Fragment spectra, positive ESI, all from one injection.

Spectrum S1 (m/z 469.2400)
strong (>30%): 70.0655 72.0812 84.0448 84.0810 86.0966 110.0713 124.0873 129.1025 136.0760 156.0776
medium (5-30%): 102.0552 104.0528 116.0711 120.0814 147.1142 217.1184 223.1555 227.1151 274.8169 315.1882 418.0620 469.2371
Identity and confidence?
C20H33N6O7+; most likely C20H32N6O7 as [M+H]+. No structure assigned. RT = 85 s

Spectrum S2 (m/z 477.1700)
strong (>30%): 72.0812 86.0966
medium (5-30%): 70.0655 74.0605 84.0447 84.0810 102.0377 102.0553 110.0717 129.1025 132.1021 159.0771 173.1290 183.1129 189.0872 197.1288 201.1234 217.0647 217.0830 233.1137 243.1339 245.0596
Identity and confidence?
Fragments with one fitting formula: 173.1290 C8H17N2O2+, 86.0966 C5H12N+, 72.0812 C4H10N+. Commonly read as 86.0966 (leucine or isoleucine immonium), though other structures fit. Tentative formulas, best first: C23H29N2O7S+ 0.15. RT = 72 s

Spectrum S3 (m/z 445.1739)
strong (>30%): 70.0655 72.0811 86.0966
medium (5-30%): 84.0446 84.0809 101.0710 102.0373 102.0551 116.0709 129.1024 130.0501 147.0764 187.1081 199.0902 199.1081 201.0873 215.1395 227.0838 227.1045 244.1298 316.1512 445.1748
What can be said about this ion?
Fragments with one fitting formula: 86.0966 C5H12N+, 72.0811 C4H10N+, 70.0655 C4H8N+. Commonly read as 86.0966 (leucine or isoleucine immonium), 70.0655 (proline immonium), though other structures fit. RT = 41 s

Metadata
Organism: Mus musculus
MS platform: Q Exactive
Study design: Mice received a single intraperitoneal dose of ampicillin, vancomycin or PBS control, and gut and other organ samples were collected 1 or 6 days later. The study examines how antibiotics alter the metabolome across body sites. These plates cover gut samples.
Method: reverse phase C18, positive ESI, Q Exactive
Extract: methanol-water (1:1)
Material: duodenum
Title: ABX 3D Mouse Plates 1-16
Keywords: 3DMouse
